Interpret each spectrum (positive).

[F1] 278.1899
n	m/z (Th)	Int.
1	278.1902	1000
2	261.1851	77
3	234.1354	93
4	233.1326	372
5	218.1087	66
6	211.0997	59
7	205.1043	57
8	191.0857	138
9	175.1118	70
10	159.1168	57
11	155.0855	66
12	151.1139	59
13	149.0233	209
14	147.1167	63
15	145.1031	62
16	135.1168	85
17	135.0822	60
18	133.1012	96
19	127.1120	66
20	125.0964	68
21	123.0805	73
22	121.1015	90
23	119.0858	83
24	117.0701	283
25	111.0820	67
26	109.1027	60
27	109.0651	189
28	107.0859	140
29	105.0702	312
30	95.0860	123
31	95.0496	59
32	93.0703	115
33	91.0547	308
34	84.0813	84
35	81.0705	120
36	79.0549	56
Best ion formula, uncertain: C20H24N+. (p = 0.89). It comes off at 4.1 min.
Peak formulas, by exact mass: 79.0549 C6H7+ loss of C14H17N | 81.0705 C6H9+ loss of C14H15N | 84.0813 C5H10N+ loss of C15H14 | 91.0547 C7H7+ loss of C13H17N | 93.0703 C7H9+ loss of C13H15N | 95.0860 C7H11+ loss of C13H13N | 105.0702 C8H9+ loss of C12H15N | 107.0859 C8H11+ loss of C12H13N | 117.0701 C9H9+ loss of C11H15N | 119.0858 C9H11+ loss of C11H13N | 121.1015 C9H13+ loss of C11H11N | 133.1012 C10H13+ loss of C10H11N | 135.1168 C10H15+ loss of C10H9N | 147.1167 C11H15+ loss of C9H9N | 155.0855 C12H11+ loss of C8H13N | 159.1168 C12H15+ loss of C8H9N | 191.0857 C15H11+ loss of C5H13N | 218.1087 C17H14+• | 233.1326 C18H17+ loss of C2H7N | 278.1902 C20H24N+ (precursor)

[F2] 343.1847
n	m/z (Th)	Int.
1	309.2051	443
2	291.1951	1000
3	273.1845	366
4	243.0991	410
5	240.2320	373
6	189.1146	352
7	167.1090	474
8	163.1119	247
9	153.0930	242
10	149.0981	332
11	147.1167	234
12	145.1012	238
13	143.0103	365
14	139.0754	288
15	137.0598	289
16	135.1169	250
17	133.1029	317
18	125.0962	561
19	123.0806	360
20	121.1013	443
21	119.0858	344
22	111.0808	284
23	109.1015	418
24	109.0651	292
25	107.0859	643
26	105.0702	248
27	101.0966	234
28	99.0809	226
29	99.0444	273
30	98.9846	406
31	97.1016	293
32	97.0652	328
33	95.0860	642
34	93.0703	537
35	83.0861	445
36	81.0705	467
Low-mass fragments fit 163.1119 C11H15O+, 147.1167 C11H15+, 145.1012 C11H13+, 135.1169 C10H15+, 125.0962 C8H13O+, 121.1013 C9H13+, 119.0858 C9H11+, 111.0808 C7H11O+, 109.1015 C8H13+, 109.0651 C7H9O+, 107.0859 C8H11+, 105.0702 C8H9+, 101.0966 C6H13O+, 99.0809 C6H11O+, 99.0444 C5H7O2+, 97.1016 C7H13+, 97.0652 C6H9O+, 95.0860 C7H11+, 93.0703 C7H9+, 83.0861 C6H11+, 81.0705 C6H9+. It comes off at 4.1 min.

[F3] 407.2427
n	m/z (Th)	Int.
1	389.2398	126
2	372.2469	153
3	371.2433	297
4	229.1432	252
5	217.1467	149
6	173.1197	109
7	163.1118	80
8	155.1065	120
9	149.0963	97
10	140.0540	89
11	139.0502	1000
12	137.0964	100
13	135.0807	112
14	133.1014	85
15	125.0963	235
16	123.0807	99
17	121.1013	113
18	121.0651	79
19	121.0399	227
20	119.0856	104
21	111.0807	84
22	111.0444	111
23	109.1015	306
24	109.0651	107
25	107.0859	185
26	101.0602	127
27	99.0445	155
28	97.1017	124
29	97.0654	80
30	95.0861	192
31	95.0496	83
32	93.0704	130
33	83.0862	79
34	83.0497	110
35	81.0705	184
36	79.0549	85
Low-mass fragments fit 163.1118 C11H15O+, 149.0963 C10H13O+, 139.0502 C6H7N2O2+, 137.0964 C9H13O+, 135.0807 C9H11O+, 133.1014 C10H13+, 125.0963 C8H13O+, 121.1013 C9H13+, 121.0651 C8H9O+, 119.0856 C9H11+, 111.0807 C7H11O+, 111.0444 C6H7O2+, 109.1015 C8H13+, 109.0651 C7H9O+, 107.0859 C8H11+, 101.0602 C5H9O2+, 99.0445 C5H7O2+, 97.1017 C7H13+, 97.0654 C6H9O+, 95.0861 C7H11+, 95.0496 C6H7O+, 93.0704 C7H9+, 83.0862 C6H11+, 83.0497 C5H7O+, 81.0705 C6H9+, 79.0549 C6H7+. It comes off at 4.2 min.

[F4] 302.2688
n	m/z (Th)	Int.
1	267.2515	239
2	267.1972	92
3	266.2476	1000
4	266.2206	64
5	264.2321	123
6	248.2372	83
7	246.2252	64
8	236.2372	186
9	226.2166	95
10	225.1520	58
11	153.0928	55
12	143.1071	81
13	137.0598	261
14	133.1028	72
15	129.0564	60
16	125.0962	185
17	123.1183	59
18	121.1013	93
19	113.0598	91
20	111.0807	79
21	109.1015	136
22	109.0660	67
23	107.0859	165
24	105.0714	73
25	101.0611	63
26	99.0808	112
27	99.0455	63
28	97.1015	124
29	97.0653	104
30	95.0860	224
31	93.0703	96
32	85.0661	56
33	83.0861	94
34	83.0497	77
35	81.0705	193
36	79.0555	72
C17H36NO3+; most likely C17H35NO3 as [M+H]+. No structure assigned. (p = 0.74). It comes off at 4.3 min.
Peak formulas, by exact mass: 81.0705 C6H9+ | 83.0497 C5H7O+ | 83.0861 C6H11+ | 93.0703 C7H9+ | 95.0860 C7H11+ | 97.0653 C6H9O+ | 97.1015 C7H13+ | 99.0808 C6H11O+ | 107.0859 C8H11+ loss of C9H25NO3 | 109.1015 C8H13+ loss of C9H23NO3 | 111.0807 C7H11O+ loss of C10H25NO2 | 113.0598 C6H9O2+ loss of C11H27NO | 121.1013 C9H13+ loss of C8H23NO3 | 125.0962 C8H13O+ loss of C9H23NO2 | 143.1071 C8H15O2+ loss of C9H21NO | 226.2166 C14H28NO+ loss of C3H8O2 | 236.2372 C16H30N+ loss of CH6O3 | 248.2372 C17H30N+ loss of 3 H2O | 266.2476 C17H32NO+ loss of 2 H2O

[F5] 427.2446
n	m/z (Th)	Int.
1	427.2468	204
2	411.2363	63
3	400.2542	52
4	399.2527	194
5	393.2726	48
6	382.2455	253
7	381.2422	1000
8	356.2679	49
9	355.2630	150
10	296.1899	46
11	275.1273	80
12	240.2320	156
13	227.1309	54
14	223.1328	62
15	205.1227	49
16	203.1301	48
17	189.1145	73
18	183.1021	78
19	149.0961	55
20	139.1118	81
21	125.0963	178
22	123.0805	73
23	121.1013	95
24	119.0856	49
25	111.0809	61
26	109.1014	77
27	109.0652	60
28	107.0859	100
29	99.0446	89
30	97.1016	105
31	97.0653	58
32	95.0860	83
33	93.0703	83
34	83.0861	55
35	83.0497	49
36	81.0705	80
Best ion formula, uncertain: C24H36NaO5+. The call may need more than this one scan. It comes off at 4.3 min.

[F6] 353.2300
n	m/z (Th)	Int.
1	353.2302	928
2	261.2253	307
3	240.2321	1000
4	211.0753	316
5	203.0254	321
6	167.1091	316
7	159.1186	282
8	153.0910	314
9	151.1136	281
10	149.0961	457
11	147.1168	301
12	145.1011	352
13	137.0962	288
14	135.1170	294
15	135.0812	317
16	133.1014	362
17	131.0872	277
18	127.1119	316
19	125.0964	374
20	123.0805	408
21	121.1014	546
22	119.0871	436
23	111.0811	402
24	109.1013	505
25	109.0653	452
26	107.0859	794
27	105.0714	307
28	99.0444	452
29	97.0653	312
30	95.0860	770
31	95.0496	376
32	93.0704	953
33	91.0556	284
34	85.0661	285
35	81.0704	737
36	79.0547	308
Low-mass fragments fit 149.0961 C10H13O+, 147.1168 C11H15+, 145.1011 C11H13+, 137.0962 C9H13O+, 135.1170 C10H15+, 135.0812 C9H11O+, 133.1014 C10H13+, 127.1119 C8H15O+, 125.0964 C8H13O+, 121.1014 C9H13+, 111.0811 C7H11O+, 109.1013 C8H13+, 109.0653 C7H9O+, 107.0859 C8H11+, 99.0444 C5H7O2+, 97.0653 C6H9O+, 95.0860 C7H11+, 95.0496 C6H7O+, 93.0704 C7H9+, 81.0704 C6H9+, 79.0547 C6H7+. It comes off at 4.3 min.

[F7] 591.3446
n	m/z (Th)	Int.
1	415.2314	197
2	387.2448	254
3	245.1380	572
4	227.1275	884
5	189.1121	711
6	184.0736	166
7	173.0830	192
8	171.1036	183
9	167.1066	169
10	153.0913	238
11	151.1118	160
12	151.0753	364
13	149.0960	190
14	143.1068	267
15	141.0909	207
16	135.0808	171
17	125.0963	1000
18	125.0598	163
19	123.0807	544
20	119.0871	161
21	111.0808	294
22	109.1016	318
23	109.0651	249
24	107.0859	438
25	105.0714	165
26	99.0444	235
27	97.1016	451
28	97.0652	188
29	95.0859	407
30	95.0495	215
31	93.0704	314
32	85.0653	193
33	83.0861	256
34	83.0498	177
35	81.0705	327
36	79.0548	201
Low-mass fragments fit 151.1118 C10H15O+, 149.0960 C10H13O+, 143.1068 C8H15O2+, 135.0808 C9H11O+, 125.0963 C8H13O+, 125.0598 C7H9O2+, 111.0808 C7H11O+, 109.1016 C8H13+, 109.0651 C7H9O+, 107.0859 C8H11+, 99.0444 C5H7O2+, 97.1016 C7H13+, 97.0652 C6H9O+, 95.0859 C7H11+, 95.0495 C6H7O+, 93.0704 C7H9+, 85.0653 C5H9O+, 83.0861 C6H11+, 83.0498 C5H7O+, 81.0705 C6H9+, 79.0548 C6H7+. Formula candidates: C33H52O7P+ 0.47. It comes off at 4.3 min.

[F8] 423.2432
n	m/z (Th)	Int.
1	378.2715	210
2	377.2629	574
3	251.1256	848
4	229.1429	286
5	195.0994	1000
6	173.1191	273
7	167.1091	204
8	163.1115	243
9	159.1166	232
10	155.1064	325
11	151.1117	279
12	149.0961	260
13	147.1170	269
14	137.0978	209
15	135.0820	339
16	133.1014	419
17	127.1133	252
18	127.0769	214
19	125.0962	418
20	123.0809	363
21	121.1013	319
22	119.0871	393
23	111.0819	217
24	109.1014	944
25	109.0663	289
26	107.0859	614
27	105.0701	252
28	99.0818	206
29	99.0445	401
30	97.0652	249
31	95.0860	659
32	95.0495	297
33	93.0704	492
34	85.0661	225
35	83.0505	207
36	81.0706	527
Low-mass fragments fit 159.1166 C12H15+, 151.1117 C10H15O+, 149.0961 C10H13O+, 147.1170 C11H15+, 133.1014 C10H13+, 125.0962 C8H13O+, 121.1013 C9H13+, 109.1014 C8H13+, 107.0859 C8H11+, 105.0701 C8H9+, 99.0445 C5H7O2+, 97.0652 C6H9O+, 95.0860 C7H11+, 95.0495 C6H7O+, 93.0704 C7H9+, 81.0706 C6H9+. It comes off at 4.8 min.

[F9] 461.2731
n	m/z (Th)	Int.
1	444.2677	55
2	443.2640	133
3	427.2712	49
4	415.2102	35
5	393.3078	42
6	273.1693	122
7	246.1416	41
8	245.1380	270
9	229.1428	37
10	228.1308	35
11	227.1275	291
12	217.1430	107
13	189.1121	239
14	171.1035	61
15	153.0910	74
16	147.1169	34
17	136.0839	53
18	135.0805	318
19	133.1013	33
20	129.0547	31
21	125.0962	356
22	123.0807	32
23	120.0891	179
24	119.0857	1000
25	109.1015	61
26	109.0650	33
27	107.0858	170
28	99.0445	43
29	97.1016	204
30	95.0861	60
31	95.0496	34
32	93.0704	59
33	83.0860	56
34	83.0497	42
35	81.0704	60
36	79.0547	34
C23H41O9+; most likely C23H40O9 as [M+H]+. No structure assigned. (p = 0.87). It comes off at 4.9 min.
Peak formulas, by exact mass: 81.0704 C6H9+ | 83.0497 C5H7O+ | 83.0860 C6H11+ | 93.0704 C7H9+ | 95.0861 C7H11+ | 97.1016 C7H13+ | 99.0445 C5H7O2+ | 107.0858 C8H11+ | 109.1015 C8H13+ | 119.0857 C9H11+ | 125.0962 C8H13O+ | 135.0805 C9H11O+ | 153.0910 C9H13O2+ | 189.1121 C9H17O4+ | 217.1430 C11H21O4+ | 227.1275 C12H19O4+ | 245.1380 C12H21O5+ | 273.1693 C14H25O5+ loss of C9H16O4 | 443.2640 C23H39O8+ loss of H2O

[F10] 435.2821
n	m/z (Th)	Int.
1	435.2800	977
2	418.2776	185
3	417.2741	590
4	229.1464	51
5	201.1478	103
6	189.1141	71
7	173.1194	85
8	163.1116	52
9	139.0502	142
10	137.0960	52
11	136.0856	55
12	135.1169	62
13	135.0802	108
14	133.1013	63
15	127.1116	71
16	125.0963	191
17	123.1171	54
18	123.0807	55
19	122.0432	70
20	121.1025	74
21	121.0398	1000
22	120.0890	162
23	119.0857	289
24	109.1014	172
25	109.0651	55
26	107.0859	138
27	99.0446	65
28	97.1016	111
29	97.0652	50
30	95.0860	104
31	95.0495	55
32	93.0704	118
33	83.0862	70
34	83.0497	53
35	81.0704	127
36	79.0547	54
Low-mass fragments fit 139.0502 C6H7N2O2+, 135.1169 C10H15+, 133.1013 C10H13+, 125.0963 C8H13O+, 123.1171 C9H15+, 119.0857 C9H11+, 109.1014 C8H13+, 109.0651 C7H9O+, 107.0859 C8H11+, 99.0446 C5H7O2+, 97.1016 C7H13+, 97.0652 C6H9O+, 95.0860 C7H11+, 95.0495 C6H7O+, 93.0704 C7H9+, 83.0862 C6H11+, 83.0497 C5H7O+, 81.0704 C6H9+, 79.0547 C6H7+. Formula candidates: C22H40N2NaO5+ 0.11. It comes off at 4.9 min.

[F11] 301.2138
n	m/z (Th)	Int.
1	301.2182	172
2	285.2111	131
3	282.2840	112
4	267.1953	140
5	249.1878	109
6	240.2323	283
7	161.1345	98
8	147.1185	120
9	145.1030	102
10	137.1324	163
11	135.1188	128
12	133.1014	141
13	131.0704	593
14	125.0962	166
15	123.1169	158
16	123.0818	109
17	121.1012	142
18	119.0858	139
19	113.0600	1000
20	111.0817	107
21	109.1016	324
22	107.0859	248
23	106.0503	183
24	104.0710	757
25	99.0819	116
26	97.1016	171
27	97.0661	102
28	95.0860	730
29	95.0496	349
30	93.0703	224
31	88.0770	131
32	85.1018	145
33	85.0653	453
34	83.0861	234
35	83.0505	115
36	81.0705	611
Best ion formula, uncertain: C18H30NaO2+. (p = 0.60). It comes off at 5.0 min.
Peak formulas, by exact mass: 81.0705 C6H9+ | 83.0861 C6H11+ | 85.0653 C5H9O+ | 85.1018 C6H13+ | 93.0703 C7H9+ | 95.0496 C6H7O+ | 95.0860 C7H11+ | 97.1016 C7H13+ | 107.0859 C8H11+ loss of C10H19NaO2 | 109.1016 C8H13+ loss of C10H17NaO2 | 113.0600 C6H9O2+ loss of C12H21Na | 119.0858 C9H11+ loss of C9H19NaO2 | 121.1012 C9H13+ loss of C9H17NaO2 | 123.1169 C9H15+ loss of C9H15NaO2 | 125.0962 C8H13O+ loss of C10H17NaO | 133.1014 C10H13+ loss of C8H17NaO2 | 137.1324 C10H17+ loss of C8H13NaO2

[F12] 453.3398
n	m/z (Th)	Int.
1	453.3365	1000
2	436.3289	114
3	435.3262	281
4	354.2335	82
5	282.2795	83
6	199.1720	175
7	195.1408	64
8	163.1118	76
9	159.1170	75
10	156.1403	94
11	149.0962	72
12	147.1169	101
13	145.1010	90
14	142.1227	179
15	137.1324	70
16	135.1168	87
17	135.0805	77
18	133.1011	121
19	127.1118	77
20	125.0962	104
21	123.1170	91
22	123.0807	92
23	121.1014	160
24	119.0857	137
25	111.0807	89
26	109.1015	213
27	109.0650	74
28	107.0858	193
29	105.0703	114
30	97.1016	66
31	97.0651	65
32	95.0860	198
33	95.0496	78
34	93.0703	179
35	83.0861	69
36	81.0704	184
Low-mass fragments fit 163.1118 C11H15O+, 159.1170 C12H15+, 149.0962 C10H13O+, 147.1169 C11H15+, 145.1010 C11H13+, 142.1227 C8H16NO+, 137.1324 C10H17+, 135.1168 C10H15+, 135.0805 C9H11O+, 133.1011 C10H13+, 127.1118 C8H15O+, 125.0962 C8H13O+, 123.1170 C9H15+, 121.1014 C9H13+, 119.0857 C9H11+, 111.0807 C7H11O+, 109.1015 C8H13+, 109.0650 C7H9O+, 107.0858 C8H11+, 105.0703 C8H9+, 97.1016 C7H13+, 97.0651 C6H9O+, 95.0860 C7H11+, 95.0496 C6H7O+, 93.0703 C7H9+, 83.0861 C6H11+, 81.0704 C6H9+. It comes off at 5.1 min.

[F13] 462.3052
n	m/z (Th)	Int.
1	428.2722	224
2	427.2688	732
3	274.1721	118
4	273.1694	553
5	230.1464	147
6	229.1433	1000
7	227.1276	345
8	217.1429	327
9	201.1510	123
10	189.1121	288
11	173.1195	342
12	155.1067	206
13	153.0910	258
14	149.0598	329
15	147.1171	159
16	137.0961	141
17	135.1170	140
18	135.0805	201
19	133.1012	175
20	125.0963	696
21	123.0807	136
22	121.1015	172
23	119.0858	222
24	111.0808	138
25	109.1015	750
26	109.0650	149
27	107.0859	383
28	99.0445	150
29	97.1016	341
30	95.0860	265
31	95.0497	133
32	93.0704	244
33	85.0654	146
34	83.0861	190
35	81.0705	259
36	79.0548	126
Best ion formula, uncertain: C23H44NO8+. (p = 0.80). It comes off at 5.1 min.
Peak formulas, by exact mass: 79.0548 C6H7+ | 81.0705 C6H9+ | 83.0861 C6H11+ | 85.0654 C5H9O+ | 93.0704 C7H9+ | 95.0497 C6H7O+ | 95.0860 C7H11+ | 97.1016 C7H13+ | 99.0445 C5H7O2+ | 107.0859 C8H11+ | 109.0650 C7H9O+ | 109.1015 C8H13+ | 111.0808 C7H11O+ | 119.0858 C9H11+ | 121.1015 C9H13+ | 125.0963 C8H13O+ | 133.1012 C10H13+ | 135.0805 C9H11O+ | 135.1170 C10H15+ | 137.0961 C9H13O+ | 147.1171 C11H15+ | 149.0598 C9H9O2+ | 153.0910 C9H13O2+ | 155.1067 C9H15O2+ | 173.1195 C12H15N+• | 189.1121 C9H17O4+ | 201.1510 C14H19N+• | 217.1429 C11H21O4+ | 227.1276 C12H19O4+ | 229.1433 C12H21O4+ | 273.1694 C14H25O5+ loss of C9H19NO3 | 427.2688 C23H39O7+ loss of H2O + NH3

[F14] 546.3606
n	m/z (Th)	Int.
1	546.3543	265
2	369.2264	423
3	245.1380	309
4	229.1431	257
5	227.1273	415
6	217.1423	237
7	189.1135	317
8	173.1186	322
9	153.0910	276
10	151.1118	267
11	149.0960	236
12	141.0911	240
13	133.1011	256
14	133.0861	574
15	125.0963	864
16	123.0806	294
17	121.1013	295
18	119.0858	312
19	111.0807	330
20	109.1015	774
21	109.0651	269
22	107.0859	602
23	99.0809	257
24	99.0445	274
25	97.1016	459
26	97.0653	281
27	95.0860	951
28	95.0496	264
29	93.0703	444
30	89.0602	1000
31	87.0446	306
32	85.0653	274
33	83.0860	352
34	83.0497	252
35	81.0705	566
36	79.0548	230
Low-mass fragments fit 151.1118 C10H15O+, 149.0960 C10H13O+, 141.0911 C8H13O2+, 133.1011 C10H13+, 133.0861 C6H13O3+, 125.0963 C8H13O+, 121.1013 C9H13+, 119.0858 C9H11+, 111.0807 C7H11O+, 109.1015 C8H13+, 109.0651 C7H9O+, 107.0859 C8H11+, 99.0809 C6H11O+, 99.0445 C5H7O2+, 97.1016 C7H13+, 97.0653 C6H9O+, 95.0860 C7H11+, 95.0496 C6H7O+, 93.0703 C7H9+, 89.0602 C4H9O2+, 87.0446 C4H7O2+, 85.0653 C5H9O+, 83.0860 C6H11+, 83.0497 C5H7O+, 81.0705 C6H9+, 79.0548 C6H7+. Formula candidates: C26H53NNaO9+ 0.09. It comes off at 5.1 min.

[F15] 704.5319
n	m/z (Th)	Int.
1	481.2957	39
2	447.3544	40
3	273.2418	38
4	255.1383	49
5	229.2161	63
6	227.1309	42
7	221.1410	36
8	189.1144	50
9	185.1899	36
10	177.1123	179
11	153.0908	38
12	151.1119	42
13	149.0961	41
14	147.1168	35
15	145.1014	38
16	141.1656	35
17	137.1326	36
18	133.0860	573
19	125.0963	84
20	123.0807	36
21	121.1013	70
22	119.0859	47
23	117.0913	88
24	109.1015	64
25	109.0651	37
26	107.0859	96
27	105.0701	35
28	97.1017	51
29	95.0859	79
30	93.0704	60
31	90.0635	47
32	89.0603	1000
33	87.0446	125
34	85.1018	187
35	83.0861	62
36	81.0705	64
Low-mass fragments fit 133.0860 C6H13O3+, 125.0963 C8H13O+, 121.1013 C9H13+, 117.0913 C6H13O2+, 109.1015 C8H13+, 107.0859 C8H11+, 97.1017 C7H13+, 95.0859 C7H11+, 93.0704 C7H9+, 89.0603 C4H9O2+, 87.0446 C4H7O2+, 85.1018 C6H13+, 83.0861 C6H11+, 81.0705 C6H9+. Formula candidates: C38H74NO10+ 0.41. It comes off at 5.2 min.

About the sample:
Organism: Homo sapiens
MS platform: Q Exactive
Preparation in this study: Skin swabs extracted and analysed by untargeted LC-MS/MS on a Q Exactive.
Sample: material: skin swab
Project: MS Person Group 2
Keywords: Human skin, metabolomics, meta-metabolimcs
